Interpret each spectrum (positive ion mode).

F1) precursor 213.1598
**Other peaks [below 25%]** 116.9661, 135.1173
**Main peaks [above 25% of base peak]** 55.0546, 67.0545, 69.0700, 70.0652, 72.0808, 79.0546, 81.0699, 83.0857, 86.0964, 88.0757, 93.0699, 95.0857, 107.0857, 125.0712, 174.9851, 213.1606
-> Likely formula C11H20N2O2 ([M+H]+, ion C11H21N2O2+). Confidence 0.74. RT 2.0 min.
Fragment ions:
  213.1606 C11H21N2O2+ precursor
  135.1173 C10H15+ (loss of CH6N2O2)
  125.0712 C6H9N2O+ (loss of C5H12O)
  107.0857 C8H11+ (loss of C3H10N2O2)
  95.0857 C7H11+ (loss of C4H10N2O2)
  93.0699 C7H9+ (loss of C4H12N2O2)
  88.0757 C4H10NO+ (loss of C7H11NO)
  86.0964 C5H12N+ (loss of C6H9NO2)
  83.0857 C6H11+ (loss of C5H10N2O2)
  81.0699 C6H9+ (loss of C5H12N2O2)
  79.0546 C6H7+ (loss of C5H14N2O2)
  72.0808 C4H10N+ (loss of C7H11NO2)
  70.0652 C4H8N+ (loss of C7H13NO2)
  69.0700 C5H9+ (loss of C6H12N2O2)
  67.0545 C5H7+ (loss of C6H14N2O2)
  55.0546 C4H7+ (loss of C7H14N2O2)

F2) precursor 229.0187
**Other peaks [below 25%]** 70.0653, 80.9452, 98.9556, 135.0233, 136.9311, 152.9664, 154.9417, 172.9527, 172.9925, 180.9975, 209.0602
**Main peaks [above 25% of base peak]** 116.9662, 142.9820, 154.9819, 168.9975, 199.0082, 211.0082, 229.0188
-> Precursor loses H2O to 211.0082, CH2O to 199.0082, C2H4O2 to 168.9975. RT 2.0 min.

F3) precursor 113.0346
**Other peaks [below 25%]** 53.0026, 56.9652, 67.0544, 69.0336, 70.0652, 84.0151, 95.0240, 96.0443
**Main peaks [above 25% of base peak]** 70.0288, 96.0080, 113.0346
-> Tentatively Uracil, O=c1cc[nH]c(=O)[nH]1 or a related isomer (C4H4N2O2, [M+H]+). Class: Diazines. Confidence 0.58. RT 2.1 min.
Fragment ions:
  113.0346 C4H5N2O2+ precursor
  96.0080 C4H2NO2+ (loss of NH3)
  95.0240 C4H3N2O+ (loss of H2O)
  70.0288 C3H4NO+ (loss of HNCO)
Possible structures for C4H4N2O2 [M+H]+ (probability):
  0.44 Uracil, O=c1cc[nH]c(=O)[nH]1
  0.56 something else

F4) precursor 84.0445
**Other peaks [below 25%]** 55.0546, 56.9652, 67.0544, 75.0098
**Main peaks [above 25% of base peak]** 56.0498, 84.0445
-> Likely formula C4H5NO ([M+H]+, ion C4H6NO+). This scan alone may not settle the call. Confidence 0.75. RT 2.1 min.
Fragment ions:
  84.0445 C4H6NO+ precursor
  56.0498 C3H6N+ (loss of CO)

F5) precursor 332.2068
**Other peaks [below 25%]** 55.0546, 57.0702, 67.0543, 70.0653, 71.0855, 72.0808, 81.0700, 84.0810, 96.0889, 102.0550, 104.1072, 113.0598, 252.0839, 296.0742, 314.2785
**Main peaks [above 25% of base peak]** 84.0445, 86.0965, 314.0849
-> Best ion formula, uncertain: C16H30NO6+. This scan alone may not settle the call. RT 2.1 min.

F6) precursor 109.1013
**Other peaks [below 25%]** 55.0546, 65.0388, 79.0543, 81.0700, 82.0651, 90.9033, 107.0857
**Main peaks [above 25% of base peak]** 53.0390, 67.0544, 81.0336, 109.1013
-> The ion is C8H13+. Confidence 1.00. RT 2.1 min.
Fragment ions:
  109.1013 C8H13+ precursor
  81.0700 C6H9+ (loss of C2H4)
  79.0543 C6H7+ (loss of C2H6)
  67.0544 C5H7+ (loss of C3H6)
  55.0546 C4H7+ (loss of C4H6)
  53.0390 C4H5+ (loss of C4H8)

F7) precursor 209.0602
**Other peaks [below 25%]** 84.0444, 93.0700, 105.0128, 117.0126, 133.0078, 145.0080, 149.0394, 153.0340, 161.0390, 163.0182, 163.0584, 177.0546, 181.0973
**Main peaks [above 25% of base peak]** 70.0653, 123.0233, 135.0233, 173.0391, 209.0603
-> Precursor loses 2 H2O to 173.0391, C2H6O to 163.0182. Small ions: 84.0444 C4H6NO+, 70.0653 C4H8N+. RT 2.1 min.

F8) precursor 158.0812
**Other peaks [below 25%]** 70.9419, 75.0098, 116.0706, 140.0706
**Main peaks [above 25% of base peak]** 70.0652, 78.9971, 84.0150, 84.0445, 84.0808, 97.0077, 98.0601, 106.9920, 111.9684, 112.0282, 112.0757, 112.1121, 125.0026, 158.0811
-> The ion is C7H12NO3+. RT 2.1 min.

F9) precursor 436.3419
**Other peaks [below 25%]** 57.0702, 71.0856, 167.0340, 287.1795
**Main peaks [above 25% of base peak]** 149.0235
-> Likely formula C26H42O4 ([M+NH4]+, ion C26H46NO4+). Class: Benzene and substituted derivatives. Confidence 0.93. RT 2.1 min.
Fragment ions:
  167.0340 C8H7O4+
  149.0235 C8H5O3+
  71.0856 C5H11+
  57.0702 C4H9+
Possible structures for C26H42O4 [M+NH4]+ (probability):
  0.11 Dinonyl phthalate, CCCCCCCCCOC(=O)c1ccccc1C(=O)OCCCCCCCCC
  0.05 Octyl decyl phthalate, CCCCCCCCCCOC(=O)c1ccccc1C(=O)OCCCCCCCC
  0.04 1-O-heptyl 2-O-undecyl benzene-1,2-dicarboxylate, CCCCCCCCCCCOC(=O)c1ccccc1C(=O)OCCCCCCC
  0.03 bis(2-ethylheptyl) benzene-1,2-dicarboxylate, CCCCCC(CC)COC(=O)c1ccccc1C(=O)OCC(CC)CCCCC
  0.77 something else

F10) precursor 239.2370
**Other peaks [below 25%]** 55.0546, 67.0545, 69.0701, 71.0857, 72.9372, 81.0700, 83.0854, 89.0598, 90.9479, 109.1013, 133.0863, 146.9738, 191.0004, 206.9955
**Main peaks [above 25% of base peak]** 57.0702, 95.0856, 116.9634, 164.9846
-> The ion is C16H31O+. This scan alone may not settle the call. Much of the strong signal is not assigned to this ion. RT 2.1 min.

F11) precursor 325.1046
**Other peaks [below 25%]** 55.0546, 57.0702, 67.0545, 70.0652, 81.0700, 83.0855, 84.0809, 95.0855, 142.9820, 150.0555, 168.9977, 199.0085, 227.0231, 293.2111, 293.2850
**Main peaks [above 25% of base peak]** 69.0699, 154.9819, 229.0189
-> Small ions: 95.0855 C7H11+, 84.0809 C5H10N+, 83.0855 C6H11+, 81.0700 C6H9+, 70.0652 C4H8N+, 69.0699 C5H9+, 67.0545 C5H7+, 57.0702 C4H9+, 55.0546 C4H7+. RT 2.1 min.

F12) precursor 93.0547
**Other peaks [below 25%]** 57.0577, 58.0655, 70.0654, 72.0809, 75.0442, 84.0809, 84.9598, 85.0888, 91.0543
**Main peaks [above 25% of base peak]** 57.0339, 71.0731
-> [M+H]+ of C3H8O3, probably Glycerol, OCC(O)CO. Class: Organooxygen compounds. Confidence 0.80. RT 2.1 min.
Fragment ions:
  75.0442 C3H7O2+ (loss of H2O)
  57.0339 C3H5O+ (loss of 2 H2O)
Possible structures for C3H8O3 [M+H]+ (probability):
  0.80 Glycerol, OCC(O)CO
  0.20 something else

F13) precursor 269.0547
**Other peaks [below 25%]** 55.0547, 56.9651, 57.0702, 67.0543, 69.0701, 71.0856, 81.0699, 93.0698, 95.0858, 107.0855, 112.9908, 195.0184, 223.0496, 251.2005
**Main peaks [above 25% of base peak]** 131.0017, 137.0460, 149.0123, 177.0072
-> Small ions: 137.0460 C5H5N4O+, 67.0543 C5H7+, 57.0702 C4H9+, 55.0547 C4H7+. RT 2.1 min.

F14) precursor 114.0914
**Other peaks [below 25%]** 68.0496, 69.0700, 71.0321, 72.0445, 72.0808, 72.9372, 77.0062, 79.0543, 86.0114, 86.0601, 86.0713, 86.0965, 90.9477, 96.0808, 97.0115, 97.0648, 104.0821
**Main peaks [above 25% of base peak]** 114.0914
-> [M+H]+ of C6H11NO; best candidate, uncertain: Caprolactam, OC1=NCCCCC1. Confidence 0.68. RT 2.1 min.
Fragment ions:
  114.0914 C6H12NO+ precursor
  97.0648 C6H9O+ (loss of NH3)
  96.0808 C6H10N+ (loss of H2O)
  86.0965 C5H12N+ (loss of CO)
  86.0601 C4H8NO+ (loss of C2H4)
  79.0543 C6H7+ (loss of H2O + NH3)
  72.0808 C4H10N+ (loss of C2H2O)
  72.0445 C3H6NO+ (loss of C3H6)
  69.0700 C5H9+ (loss of CH3NO)
  68.0496 C4H6N+ (loss of C2H6O)
Possible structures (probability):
  0.68 Caprolactam, OC1=NCCCCC1 as [M+H]+
  0.04 Aminocaproic acid, NCCCCCC(=O)O as [M+H-H2O]+
  0.28 something else

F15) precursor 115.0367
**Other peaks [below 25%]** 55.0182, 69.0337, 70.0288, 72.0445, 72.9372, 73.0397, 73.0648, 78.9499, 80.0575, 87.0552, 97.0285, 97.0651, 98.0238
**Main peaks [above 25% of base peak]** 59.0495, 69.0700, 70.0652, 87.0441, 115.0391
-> Small ions: 73.0397 C2H5N2O+, 70.0288 C3H4NO+, 59.0495 C3H7O+. RT 2.2 min.

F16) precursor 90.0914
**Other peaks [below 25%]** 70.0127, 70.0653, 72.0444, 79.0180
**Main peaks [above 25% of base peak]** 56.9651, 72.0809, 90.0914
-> Tentatively Dimethylethanolamine, CN(C)CCO or a related isomer (C4H11NO, [M+H]+). Class: Organonitrogen compounds. Confidence 0.51. RT 2.2 min.
Fragment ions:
  90.0914 C4H12NO+ precursor
  72.0809 C4H10N+ (loss of H2O)
Possible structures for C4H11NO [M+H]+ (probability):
  0.49 Dimethylethanolamine, CN(C)CCO
  0.51 something else

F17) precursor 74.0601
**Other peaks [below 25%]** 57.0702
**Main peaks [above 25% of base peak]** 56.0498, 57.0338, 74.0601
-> [M+H]+ of C3H7NO; best candidate, uncertain: Aminoacetone, CC(=O)CN. Confidence 0.52. RT 2.2 min.
Fragment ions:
  74.0601 C3H8NO+ precursor
  57.0338 C3H5O+ (loss of NH3)
  56.0498 C3H6N+ (loss of H2O)
Possible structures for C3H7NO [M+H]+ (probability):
  0.52 Aminoacetone, CC(=O)CN
  0.48 something else

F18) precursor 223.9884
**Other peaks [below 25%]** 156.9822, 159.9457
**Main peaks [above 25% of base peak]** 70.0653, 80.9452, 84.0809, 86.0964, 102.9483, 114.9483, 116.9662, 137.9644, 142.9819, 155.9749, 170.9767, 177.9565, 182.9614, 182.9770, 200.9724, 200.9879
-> Likely inorganic or metal-containing ion. Confidence 0.80. RT 2.2 min.

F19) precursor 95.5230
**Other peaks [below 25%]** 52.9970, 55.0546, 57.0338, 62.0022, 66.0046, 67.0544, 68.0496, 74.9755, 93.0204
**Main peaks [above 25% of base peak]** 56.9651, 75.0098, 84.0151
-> No confident match or formula. RT 2.2 min.

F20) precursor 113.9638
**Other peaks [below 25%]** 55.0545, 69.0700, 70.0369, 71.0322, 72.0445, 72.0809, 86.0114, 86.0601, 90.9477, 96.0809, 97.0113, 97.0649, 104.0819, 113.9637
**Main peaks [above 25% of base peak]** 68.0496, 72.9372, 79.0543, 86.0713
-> Probably not a sample metabolite as such: iron adduct ion, FeC2H4NO+. Confidence 0.97. RT 2.2 min.

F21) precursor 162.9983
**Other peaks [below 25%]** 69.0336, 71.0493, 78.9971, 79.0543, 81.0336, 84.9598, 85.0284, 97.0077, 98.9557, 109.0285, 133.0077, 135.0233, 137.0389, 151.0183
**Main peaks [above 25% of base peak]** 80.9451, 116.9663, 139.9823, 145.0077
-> Likely inorganic or metal-containing ion. This scan alone may not settle the call. Confidence 0.78. RT 2.2 min.

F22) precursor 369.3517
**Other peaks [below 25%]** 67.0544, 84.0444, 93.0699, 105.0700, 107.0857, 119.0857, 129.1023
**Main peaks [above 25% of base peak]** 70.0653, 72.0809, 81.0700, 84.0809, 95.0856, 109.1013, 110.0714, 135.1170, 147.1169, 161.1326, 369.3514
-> Small ions: 161.1326 C12H17+, 147.1169 C11H15+, 135.1170 C10H15+, 129.1023 C6H13N2O+, 119.0857 C9H11+, 110.0714 C5H8N3+, 109.1013 C8H13+, 107.0857 C8H11+, 105.0700 C8H9+, 95.0856 C7H11+, 93.0699 C7H9+, 84.0809 C5H10N+, 84.0444 C4H6NO+, 81.0700 C6H9+, 72.0809 C4H10N+, 70.0653 C4H8N+, 67.0544 C5H7+. RT 2.2 min.

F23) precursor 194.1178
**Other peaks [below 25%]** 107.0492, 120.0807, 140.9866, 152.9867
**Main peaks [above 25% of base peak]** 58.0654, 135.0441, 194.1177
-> [M]+ of C11H16NO2; best candidate, uncertain: (4-carboxyphenyl)methyl-trimethylazanium, C[N+](C)(C)Cc1ccc(C(=O)O)cc1. Confidence 0.57. RT 2.2 min.
Fragment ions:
  194.1177 C11H16NO2+ precursor
  135.0441 C8H7O2+ (loss of C3H9N)
  107.0492 C7H7O+ (loss of C4H9NO)
  58.0654 C3H8N+ (loss of C8H8O2)
Possible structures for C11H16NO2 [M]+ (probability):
  0.57 (4-carboxyphenyl)methyl-trimethylazanium, C[N+](C)(C)Cc1ccc(C(=O)O)cc1
  0.06 (3-carboxyphenyl)methyl-trimethylazanium, C[N+](C)(C)Cc1cccc(C(=O)O)c1
  0.37 something else

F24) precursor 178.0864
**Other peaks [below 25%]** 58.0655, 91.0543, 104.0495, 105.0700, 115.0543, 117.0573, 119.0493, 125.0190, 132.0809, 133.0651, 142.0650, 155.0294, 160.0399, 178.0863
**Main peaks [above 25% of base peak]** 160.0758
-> [M+H]+ of C10H11NO2, probably 5-Hydroxytryptophol, OCCc1c[nH]c2ccc(O)cc12. Class: Indoles and derivatives. Confidence 0.85. RT 2.2 min.
Fragment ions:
  178.0863 C10H12NO2+ precursor
  160.0758 C10H10NO+ (loss of H2O)
  132.0809 C9H10N+ (loss of CH2O2)
  119.0493 C8H7O+ (loss of C2H5NO)
  115.0543 C9H7+ (loss of CH5NO2)
  91.0543 C7H7+ (loss of C3H5NO2)
  58.0655 C3H8N+ (loss of C7H4O2)
Possible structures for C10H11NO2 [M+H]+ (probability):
  0.85 5-Hydroxytryptophol, OCCc1c[nH]c2ccc(O)cc12
  0.15 something else

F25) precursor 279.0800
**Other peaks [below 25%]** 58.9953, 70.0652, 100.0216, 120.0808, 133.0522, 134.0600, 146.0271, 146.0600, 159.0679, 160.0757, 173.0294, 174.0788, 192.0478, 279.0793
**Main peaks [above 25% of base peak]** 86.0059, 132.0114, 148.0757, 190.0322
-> [M+H]+ of C13H14N2O3S, probably O=C(O)C1CSC(Cc2c[nH]c3ccc(O)cc23)N1. Class: Carboxylic acids and derivatives. Confidence 0.71. RT 2.2 min.
Fragment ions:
  279.0793 C13H15N2O3S+ precursor
  192.0478 C10H10NOS+ (loss of C3H5NO2)
  190.0322 C10H8NOS+ (loss of C3H7NO2)
  174.0788 C10H10N2O+•
  160.0757 C10H10NO+ (loss of C3H5NO2S)
  148.0757 C9H10NO+ (*Cc1c[nH]c2ccc(O)cc12)
  146.0600 C9H8NO+ (*Cc1c[nH]c2ccc(O)cc12)
  146.0271 C5H8NO2S+ (*CC1NC(C(=O)O)CS1)
  134.0600 C8H8NO+ (*c1c[nH]c2ccc(O)cc12)
  132.0114 C4H6NO2S+ (*C1NC(C(=O)O)CS1)
  120.0808 C8H10N+ (loss of C5H5NO3S)
  100.0216 C4H6NS+ (loss of C9H9NO3)
  86.0059 C3H4NS+ (loss of C10H11NO3)
  70.0652 C4H8N+
  58.9953 C2H3S+
Possible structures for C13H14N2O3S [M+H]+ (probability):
  0.71 O=C(O)C1CSC(Cc2c[nH]c3ccc(O)cc23)N1
  0.29 something else

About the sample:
Source: Mus musculus
Acquired on: Q Exactive
Study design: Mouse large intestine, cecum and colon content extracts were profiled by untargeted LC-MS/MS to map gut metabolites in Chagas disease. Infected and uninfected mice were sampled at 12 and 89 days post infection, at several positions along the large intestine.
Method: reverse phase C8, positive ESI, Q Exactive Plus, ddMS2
Treatment: Trypanosoma cruzi infection
Setting: 2.5 cm from anus
Time: 12 days post infection
Health: Chagas disease
Material: large intestine tissue
Dataset: Mice GIMap Large-Intestine Positive
